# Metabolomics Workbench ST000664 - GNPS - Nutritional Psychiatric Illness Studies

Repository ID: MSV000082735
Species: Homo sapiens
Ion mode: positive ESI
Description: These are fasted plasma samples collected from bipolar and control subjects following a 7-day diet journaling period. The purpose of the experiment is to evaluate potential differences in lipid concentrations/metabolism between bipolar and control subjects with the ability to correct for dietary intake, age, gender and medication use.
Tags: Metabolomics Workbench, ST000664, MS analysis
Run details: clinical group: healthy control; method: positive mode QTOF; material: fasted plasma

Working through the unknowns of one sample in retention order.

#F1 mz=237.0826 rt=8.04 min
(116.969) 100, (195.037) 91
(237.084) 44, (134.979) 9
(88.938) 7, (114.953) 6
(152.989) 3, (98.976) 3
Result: Likely calcium adduct ion: CaC8H21O3S+.

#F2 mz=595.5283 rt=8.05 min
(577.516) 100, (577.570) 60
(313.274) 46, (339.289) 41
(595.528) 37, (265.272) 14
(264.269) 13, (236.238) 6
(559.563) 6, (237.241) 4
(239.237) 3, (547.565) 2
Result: Composition C37H71O5+; not identified further.

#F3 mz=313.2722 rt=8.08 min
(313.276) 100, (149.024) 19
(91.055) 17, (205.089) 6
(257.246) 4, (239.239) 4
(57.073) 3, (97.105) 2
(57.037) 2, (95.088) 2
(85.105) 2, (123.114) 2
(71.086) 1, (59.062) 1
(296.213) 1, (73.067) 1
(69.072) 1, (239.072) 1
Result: Ion formula probably C19H37O3+. Possibly formed in the source.

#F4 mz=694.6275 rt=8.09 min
(579.534) 100 C37H71O4+ (C6H13NO lost), (694.631) 35 precursor
(100.113) 15 C6H14N+, (634.478) 5
(322.215) 3, (407.264) 2
Result: Ion formula probably C43H84NO5+.

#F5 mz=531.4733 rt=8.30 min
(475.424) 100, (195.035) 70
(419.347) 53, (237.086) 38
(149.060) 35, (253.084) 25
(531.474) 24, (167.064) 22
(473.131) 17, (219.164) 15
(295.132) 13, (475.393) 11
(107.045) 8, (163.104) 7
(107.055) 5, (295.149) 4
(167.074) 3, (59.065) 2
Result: Ion formula probably C35H63O3+. A better scan would help confirm this. Much of the strong signal is not assigned to this ion.

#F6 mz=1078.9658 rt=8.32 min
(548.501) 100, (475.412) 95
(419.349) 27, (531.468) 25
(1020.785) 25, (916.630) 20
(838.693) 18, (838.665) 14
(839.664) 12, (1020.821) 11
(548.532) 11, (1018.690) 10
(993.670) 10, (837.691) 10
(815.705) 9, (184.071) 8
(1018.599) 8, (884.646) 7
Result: Composition C70H128NO6+; not identified further. This ion alone may not settle the call.

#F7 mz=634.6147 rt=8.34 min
(616.601) 100 C41H78NO2+ (H2O lost), (250.253) 38 C17H32N+
(634.611) 24 precursor, (598.591) 10 C41H76NO+ (2 H2O lost)
(268.263) 6 C17H34NO+, (264.269) 5 C18H34N+
(238.255) 3, (236.236) 2
Result: C41H80NO3+; most likely C41H79NO3 as [M+H]+. No structure assigned. Class: Sphingolipids.

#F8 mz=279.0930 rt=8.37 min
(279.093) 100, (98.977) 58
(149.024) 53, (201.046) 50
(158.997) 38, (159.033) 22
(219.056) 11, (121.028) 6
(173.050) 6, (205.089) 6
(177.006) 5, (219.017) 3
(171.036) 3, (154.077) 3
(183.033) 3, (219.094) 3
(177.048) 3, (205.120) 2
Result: Composition C18H16OP+; not identified further. Much of the strong signal is not assigned to this ion.

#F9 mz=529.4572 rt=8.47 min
(529.460) 100 precursor, (259.169) 29 C17H23O2+
(221.118) 29 C13H17O3+, (165.054) 22 C9H9O3+
(147.044) 14 C9H7O2+, (473.397) 13 C31H53O3+ (C4H8 lost)
(203.106) 10 C13H15O2+, (277.180) 6 C17H25O3+
(335.222) 5, (411.034) 4
(335.128) 3, (469.060) 2
(429.046) 2, (59.064) 1
(469.099) 1, (335.160) 1
(57.071) 1
Result: [M+H]+ of C35H60O3; a weak lead is CCCCCCCCCCCCCCCCCCOC(=O)C=Cc1cc(C(C)(C)C)c(O)c(C(C)(C)C)c1 or something close to it.
Candidates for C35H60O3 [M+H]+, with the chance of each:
  0.67 CCCCCCCCCCCCCCCCCCOC(=O)C=Cc1cc(C(C)(C)C)c(O)c(C(C)(C)C)c1
  0.33 other

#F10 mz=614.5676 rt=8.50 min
(579.533) 100 C37H71O4+ (H2O + NH3 lost), (341.304) 14 C21H41O3+
(313.274) 13 C19H37O3+, (614.570) 8 precursor
(597.546) 3, (327.291) 3
Result: C37H76NO5+; most likely C37H72O5 as [M+NH4]+. No structure assigned. Class: Glycerolipids.

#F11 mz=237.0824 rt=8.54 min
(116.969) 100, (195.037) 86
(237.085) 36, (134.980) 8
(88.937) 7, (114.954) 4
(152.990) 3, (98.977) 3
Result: Likely calcium adduct ion: CaC8H21O3S+.

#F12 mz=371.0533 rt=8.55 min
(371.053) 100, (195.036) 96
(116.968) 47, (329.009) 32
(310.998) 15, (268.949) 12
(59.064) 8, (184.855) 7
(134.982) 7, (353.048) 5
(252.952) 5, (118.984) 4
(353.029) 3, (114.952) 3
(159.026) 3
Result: Reads as metal adduct ion.

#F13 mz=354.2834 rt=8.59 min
(354.286) 100 precursor, (103.077) 48 C5H11O2+
(175.133) 24 C9H19O3+ (C8H21NO3 lost), (59.052) 9
(163.133) 9 C8H19O3+ (C9H21NO3 lost), (59.062) 4
(295.189) 4, (294.001) 4
(101.099) 4, (232.975) 4
(87.045) 3 C4H7O2+, (195.037) 2
(337.259) 2 C17H37O6+ (NH3 lost), (319.151) 2
(319.217) 2, (291.269) 2
(319.264) 2, (253.007) 2
Result: C17H40NO6+; most likely C17H36O6 as [M+NH4]+. No structure assigned. A better scan would help confirm this.
Candidates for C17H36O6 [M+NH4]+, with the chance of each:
  0.13 CCCCOCCOCCOCOCCOCCOCCCC
  0.87 other

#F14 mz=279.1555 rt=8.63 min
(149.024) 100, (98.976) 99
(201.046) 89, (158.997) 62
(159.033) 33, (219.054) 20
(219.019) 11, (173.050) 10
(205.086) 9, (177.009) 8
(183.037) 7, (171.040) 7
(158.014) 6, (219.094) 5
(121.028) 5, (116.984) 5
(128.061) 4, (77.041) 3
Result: Likely calcium adduct ion: CaC10H27N2O4+.

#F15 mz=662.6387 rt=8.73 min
(644.631) 100 C43H82NO2+ (H2O lost), (662.639) 23 precursor
(264.270) 20 C18H34N+, (278.284) 19 C19H36N+
(626.619) 11, (296.293) 4
(614.613) 3, (282.281) 3
Result: Tentatively the lipid Cer 43:2;O2 (C43H83NO3, [M+H]+).

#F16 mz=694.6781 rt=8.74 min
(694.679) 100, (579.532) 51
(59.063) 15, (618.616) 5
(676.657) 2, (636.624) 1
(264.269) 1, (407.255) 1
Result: Reads as inorganic or metal-containing ion.

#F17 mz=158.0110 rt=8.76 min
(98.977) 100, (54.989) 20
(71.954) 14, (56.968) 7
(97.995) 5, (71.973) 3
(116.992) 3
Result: Reads as inorganic or metal-containing ion.

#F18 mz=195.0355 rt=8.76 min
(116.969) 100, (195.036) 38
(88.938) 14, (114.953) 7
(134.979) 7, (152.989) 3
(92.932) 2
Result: Reads as inorganic or metal-containing ion.

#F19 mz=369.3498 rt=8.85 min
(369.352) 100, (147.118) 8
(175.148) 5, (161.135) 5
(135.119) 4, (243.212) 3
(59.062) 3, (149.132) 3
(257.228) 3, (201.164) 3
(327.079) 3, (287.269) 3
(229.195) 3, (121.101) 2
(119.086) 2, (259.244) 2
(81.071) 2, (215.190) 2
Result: Composition C27H45+; not identified further.

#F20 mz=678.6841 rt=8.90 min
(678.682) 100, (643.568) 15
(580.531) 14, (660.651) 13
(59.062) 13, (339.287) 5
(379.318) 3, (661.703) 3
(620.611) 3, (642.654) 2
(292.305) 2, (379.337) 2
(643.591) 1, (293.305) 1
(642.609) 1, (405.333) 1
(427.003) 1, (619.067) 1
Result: Reads as inorganic or metal-containing ion. A better scan would help confirm this.

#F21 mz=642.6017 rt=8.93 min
(607.563) 100 C39H75O4+ (H2O + NH3 lost), (341.304) 20 C21H41O3+
(642.600) 11 precursor, (625.571) 3
Result: Ion formula probably C39H80NO5+.

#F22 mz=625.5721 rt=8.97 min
(607.564) 100 C39H75O4+ (H2O lost), (237.086) 54
(195.031) 25, (431.097) 19
(59.066) 9, (607.622) 6
(341.309) 6, (607.533) 4
Result: C39H77O5+; most likely C39H76O5 as [M+H]+. No structure assigned. Class: Glycerolipids. A better scan would help confirm this.

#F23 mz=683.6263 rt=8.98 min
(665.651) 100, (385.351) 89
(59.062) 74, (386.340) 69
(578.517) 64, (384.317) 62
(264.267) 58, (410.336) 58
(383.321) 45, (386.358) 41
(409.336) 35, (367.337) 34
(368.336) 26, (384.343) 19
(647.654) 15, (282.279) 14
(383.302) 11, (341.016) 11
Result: Composition C41H83N2O5+; not identified further. This ion alone may not settle the call.

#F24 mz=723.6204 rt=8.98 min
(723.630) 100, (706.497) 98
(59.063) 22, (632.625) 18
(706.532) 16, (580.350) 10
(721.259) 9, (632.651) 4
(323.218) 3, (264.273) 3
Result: Ion formula probably C43H83N2O6+. This ion alone may not settle the call.

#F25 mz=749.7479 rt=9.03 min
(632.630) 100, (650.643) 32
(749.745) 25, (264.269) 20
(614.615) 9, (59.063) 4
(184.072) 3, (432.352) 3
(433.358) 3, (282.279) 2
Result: Formula candidates: C48H97N2O3+ 0.19. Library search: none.
